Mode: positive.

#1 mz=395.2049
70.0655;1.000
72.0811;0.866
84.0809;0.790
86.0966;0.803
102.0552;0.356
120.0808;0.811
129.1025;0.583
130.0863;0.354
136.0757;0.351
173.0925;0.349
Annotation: Small ions: 120.0808 C8H10N+, 102.0552 C4H8NO2+, 86.0966 C5H12N+, 84.0809 C5H10N+, 72.0811 C4H10N+, 70.0655 C4H8N+. No formula scored well. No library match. Eluted at 40 s.

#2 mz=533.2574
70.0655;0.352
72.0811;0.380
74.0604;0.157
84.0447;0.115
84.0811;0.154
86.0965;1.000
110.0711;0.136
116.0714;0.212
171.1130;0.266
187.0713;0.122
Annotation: Small ions: 116.0714 C5H10NO2+, 110.0711 C5H8N3+, 86.0965 C5H12N+, 84.0811 C5H10N+, 84.0447 C4H6NO+, 74.0604 C3H8NO+, 72.0811 C4H10N+, 70.0655 C4H8N+. No formula scored well. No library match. Eluted at 41 s.

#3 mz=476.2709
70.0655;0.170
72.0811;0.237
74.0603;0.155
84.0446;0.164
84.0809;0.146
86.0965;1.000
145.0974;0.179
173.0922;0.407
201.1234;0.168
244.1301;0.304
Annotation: C20H38N5O8+; most likely C20H37N5O8 as [M+H]+. No structure assigned. A better scan would help confirm this. (p = 0.88). Eluted at 43 s.
Peak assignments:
  244.1301: C10H18N3O4+
  201.1234: C9H17N2O3+
  173.0922: C7H13N2O3+
  145.0974: C6H13N2O2+
  86.0965: C5H12N+
  84.0809: C5H10N+
  84.0446: C4H6NO+
  74.0603: C3H8NO+
  72.0811: C4H10N+
  70.0655: C4H8N+

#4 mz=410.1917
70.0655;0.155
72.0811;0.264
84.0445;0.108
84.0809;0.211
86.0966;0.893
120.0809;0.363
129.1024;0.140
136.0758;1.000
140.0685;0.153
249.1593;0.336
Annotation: C19H28N3O7+; most likely C19H27N3O7 as [M+H]+. No structure assigned. (p = 0.94). Eluted at 45 s.
Structure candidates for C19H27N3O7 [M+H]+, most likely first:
  Leu-Tyr-Asp, CC(C)CC(N)C(=O)NC(Cc1ccc(O)cc1)C(=O)NC(CC(=O)O)C(=O)O 13%
  Tyr-Leu-Asp, CC(C)CC(NC(=O)C(N)Cc1ccc(O)cc1)C(=O)NC(CC(=O)O)C(=O)O 4%
  other 83%
Peak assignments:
  249.1593: C14H21N2O2+
  136.0758: C8H10NO+
  129.1024: C6H13N2O+
  120.0809: C8H10N+
  86.0966: C5H12N+
  84.0809: C5H10N+
  84.0445: C4H6NO+
  72.0811: C4H10N+
  70.0655: C4H8N+

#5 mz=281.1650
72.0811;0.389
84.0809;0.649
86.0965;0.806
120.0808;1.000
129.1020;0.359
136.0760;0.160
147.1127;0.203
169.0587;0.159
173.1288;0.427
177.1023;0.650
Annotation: Small ions: 147.1127 C6H15N2O2+, 136.0760 C8H10NO+, 120.0808 C8H10N+, 86.0965 C5H12N+, 84.0809 C5H10N+, 72.0811 C4H10N+. Ranked ion formulas (unconfirmed): C18H21N2O+ 0.48. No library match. Eluted at 50 s.

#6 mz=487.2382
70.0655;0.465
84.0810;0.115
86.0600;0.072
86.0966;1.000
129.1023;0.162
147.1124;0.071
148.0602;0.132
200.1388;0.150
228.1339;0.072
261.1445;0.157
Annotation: C21H35N4O9+; most likely C21H34N4O9 as [M+H]+. No structure assigned. (p = 0.89). Eluted at 57 s.
Structure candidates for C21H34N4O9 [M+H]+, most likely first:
  CC(C)CC(NC(=O)C1CCCN1C(=O)C(N)CCC(=O)O)C(=O)NC(CCC(=O)O)C(=O)O (in silico) 7%
  CCC(C)C(NC(=O)C1CCCN1C(=O)C(N)CCC(=O)O)C(=O)NC(CCC(=O)O)C(=O)O (in silico) 3%
  other 90%
Peak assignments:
  261.1445: C11H21N2O5+
  228.1339: C10H18N3O3+
  200.1388: C9H18N3O2+
  148.0602: C5H10NO4+
  147.1124: C6H15N2O2+
  129.1023: C6H13N2O+
  86.0966: C5H12N+
  86.0600: C4H8NO+
  84.0810: C5H10N+
  70.0655: C4H8N+

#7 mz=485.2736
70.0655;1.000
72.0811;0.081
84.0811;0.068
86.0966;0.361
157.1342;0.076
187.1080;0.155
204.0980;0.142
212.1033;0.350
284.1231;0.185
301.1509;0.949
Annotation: Small ions: 157.1342 C8H17N2O+, 86.0966 C5H12N+, 84.0811 C5H10N+, 72.0811 C4H10N+, 70.0655 C4H8N+. No formula scored well. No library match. Eluted at 114 s.

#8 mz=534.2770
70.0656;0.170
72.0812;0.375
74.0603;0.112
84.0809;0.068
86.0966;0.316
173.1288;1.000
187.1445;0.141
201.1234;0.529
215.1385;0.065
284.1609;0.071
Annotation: C22H40N5O10+; most likely C22H39N5O10 as [M+H]+. No structure assigned. (p = 0.79). Eluted at 118 s.
Peak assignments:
  284.1609: C13H22N3O4+
  215.1385: C10H19N2O3+
  201.1234: C9H17N2O3+
  187.1445: C9H19N2O2+
  173.1288: C8H17N2O2+
  86.0966: C5H12N+
  84.0809: C5H10N+
  74.0603: C3H8NO+
  72.0812: C4H10N+
  70.0656: C4H8N+

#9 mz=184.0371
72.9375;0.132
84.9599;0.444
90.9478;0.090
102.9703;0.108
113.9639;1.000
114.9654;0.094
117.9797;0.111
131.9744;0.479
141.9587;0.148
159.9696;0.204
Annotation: Reads as inorganic or metal-containing ion. (p = 0.80). Eluted at 135 s.

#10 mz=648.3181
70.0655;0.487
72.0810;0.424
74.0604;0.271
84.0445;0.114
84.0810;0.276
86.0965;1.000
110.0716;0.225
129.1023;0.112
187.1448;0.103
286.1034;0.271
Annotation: Small ions: 86.0965 C5H12N+, 84.0810 C5H10N+, 84.0445 C4H6NO+, 74.0604 C3H8NO+, 72.0810 C4H10N+, 70.0655 C4H8N+. No formula scored well. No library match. Eluted at 149 s.

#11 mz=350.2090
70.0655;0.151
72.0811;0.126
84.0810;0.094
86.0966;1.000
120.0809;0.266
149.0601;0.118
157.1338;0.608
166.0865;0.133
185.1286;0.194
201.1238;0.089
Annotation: C18H28N3O4+; most likely C18H27N3O4 as [M+H]+. No structure assigned. Class: Polypeptides. (p = 0.97). Eluted at 174 s.
Structure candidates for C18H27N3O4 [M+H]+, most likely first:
  Ala-Ile-Phe, CCC(C)C(NC(=O)C(C)N)C(=O)NC(Cc1ccccc1)C(=O)O 8%
  Leu-Ala-Phe, CC(C)CC(N)C(=O)NC(C)C(=O)NC(Cc1ccccc1)C(=O)O 5%
  other 87%
Peak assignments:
  201.1238: C9H17N2O3+
  185.1286: C9H17N2O2+
  166.0865: C9H12NO2+
  157.1338: C8H17N2O+
  149.0601: C9H9O2+
  120.0809: C8H10N+
  86.0966: C5H12N+
  84.0810: C5H10N+
  72.0811: C4H10N+
  70.0655: C4H8N+

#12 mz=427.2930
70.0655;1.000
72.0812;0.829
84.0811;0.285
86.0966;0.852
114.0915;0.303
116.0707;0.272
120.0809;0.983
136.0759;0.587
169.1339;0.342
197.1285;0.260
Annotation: C21H39N4O5+; most likely C21H38N4O5 as [M+H]+. No structure assigned. (p = 0.90). Eluted at 174 s.
Peak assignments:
  197.1285: C10H17N2O2+
  169.1339: C9H17N2O+
  136.0759: C8H10NO+
  120.0809: C8H10N+
  116.0707: C5H10NO2+
  114.0915: C6H12NO+
  86.0966: C5H12N+
  84.0811: C5H10N+
  72.0812: C4H10N+
  70.0655: C4H8N+

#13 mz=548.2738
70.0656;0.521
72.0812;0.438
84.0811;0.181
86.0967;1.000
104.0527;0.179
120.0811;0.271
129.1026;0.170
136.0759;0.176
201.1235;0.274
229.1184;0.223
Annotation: Small ions: 129.1026 C6H13N2O+, 120.0811 C8H10N+, 86.0967 C5H12N+, 84.0811 C5H10N+, 72.0812 C4H10N+, 70.0656 C4H8N+. No formula scored well. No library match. Eluted at 175 s.

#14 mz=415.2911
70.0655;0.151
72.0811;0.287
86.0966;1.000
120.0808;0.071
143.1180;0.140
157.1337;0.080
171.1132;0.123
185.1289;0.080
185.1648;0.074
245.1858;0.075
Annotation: [M+H]+ of C20H38N4O5; a weak lead is CC(C)CC(NC(=O)C(CC(C)C)NC(=O)C(NC(=O)C(C)N)C(C)C)C(=O)O or something close to it. Class: Polypeptides. (p = 0.51). Eluted at 179 s.
Peak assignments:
  245.1858: C12H25N2O3+
  185.1648: C10H21N2O+
  185.1289: C9H17N2O2+
  171.1132: C8H15N2O2+
  157.1337: C8H17N2O+
  143.1180: C7H15N2O+
  120.0808: C8H10N+
  86.0966: C5H12N+
  72.0811: C4H10N+
  70.0655: C4H8N+

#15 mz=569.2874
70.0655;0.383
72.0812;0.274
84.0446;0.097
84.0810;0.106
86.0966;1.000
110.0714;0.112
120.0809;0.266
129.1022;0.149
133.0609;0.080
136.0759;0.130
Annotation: Small ions: 120.0809 C8H10N+, 86.0966 C5H12N+, 84.0810 C5H10N+, 84.0446 C4H6NO+, 72.0812 C4H10N+, 70.0655 C4H8N+. No formula scored well. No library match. Eluted at 193 s.

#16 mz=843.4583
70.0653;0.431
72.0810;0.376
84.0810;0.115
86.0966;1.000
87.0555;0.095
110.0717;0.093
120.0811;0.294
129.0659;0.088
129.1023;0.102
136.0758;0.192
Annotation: Small ions: 129.0659 C5H9N2O2+, 120.0811 C8H10N+, 87.0555 C3H7N2O+, 86.0966 C5H12N+, 84.0810 C5H10N+, 72.0810 C4H10N+, 70.0653 C4H8N+. No formula scored well. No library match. Eluted at 207 s.

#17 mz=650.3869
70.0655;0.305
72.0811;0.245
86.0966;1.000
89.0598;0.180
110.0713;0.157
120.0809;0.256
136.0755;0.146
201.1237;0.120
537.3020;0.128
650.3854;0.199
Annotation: Tentative composition C31H52N7O8+. This ion alone may not settle the call. (p = 0.80). Eluted at 209 s.
Peak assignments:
  650.3854: precursor
  537.3020: C25H41N6O7+
  201.1237: C9H17N2O3+
  136.0755: C8H10NO+
  120.0809: C8H10N+
  110.0713: C5H8N3+
  86.0966: C5H12N+
  72.0811: C4H10N+
  70.0655: C4H8N+

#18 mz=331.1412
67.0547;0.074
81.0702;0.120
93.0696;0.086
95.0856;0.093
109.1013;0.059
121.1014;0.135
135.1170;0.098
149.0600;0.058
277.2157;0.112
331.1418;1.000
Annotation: Small ions: 135.1170 C10H15+, 121.1014 C9H13+, 109.1013 C8H13+, 95.0856 C7H11+, 93.0696 C7H9+, 81.0702 C6H9+, 67.0547 C5H7+. No formula scored well. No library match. Eluted at 248 s.

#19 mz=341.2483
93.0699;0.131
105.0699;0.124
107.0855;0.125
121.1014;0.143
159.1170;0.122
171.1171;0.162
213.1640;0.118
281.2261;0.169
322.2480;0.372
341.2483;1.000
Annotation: The ion is C23H33O2+. (p = 0.95). Eluted at 274 s.
Peak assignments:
  341.2483: precursor
  281.2261: C21H29+ (loss of C2H4O2)
  213.1640: C16H21+
  171.1171: C13H15+
  159.1170: C12H15+
  121.1014: C9H13+
  107.0855: C8H11+
  105.0699: C8H9+
  93.0699: C7H9+

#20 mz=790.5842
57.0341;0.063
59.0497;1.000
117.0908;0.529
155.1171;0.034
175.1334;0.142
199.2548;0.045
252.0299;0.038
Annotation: [M+NH4]+ of C39H80O14; a weak lead is CC(O)COC(C)COC(C)COC(C)COC(C)COC(C)COC(C)COC(C)COC(C)COC(C)COC(C)COC(C)COC(C)CO or something close to it. Class: Organooxygen compounds. (p = 0.53). Eluted at 371 s.
Structure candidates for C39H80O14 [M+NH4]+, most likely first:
  CC(O)COC(C)COC(C)COC(C)COC(C)COC(C)COC(C)COC(C)COC(C)COC(C)COC(C)COC(C)COC(C)CO 45%
  other 55%
Peak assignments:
  175.1334: C9H19O3+
  117.0908: C6H13O2+
  59.0497: C3H7O+
  57.0341: C3H5O+

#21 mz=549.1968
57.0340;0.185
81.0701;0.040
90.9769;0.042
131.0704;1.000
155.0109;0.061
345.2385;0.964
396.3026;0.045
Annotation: Small ions: 57.0340 C3H5O+. Ranked ion formulas (unconfirmed): C25H34NaO12+ 0.15. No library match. Eluted at 417 s.
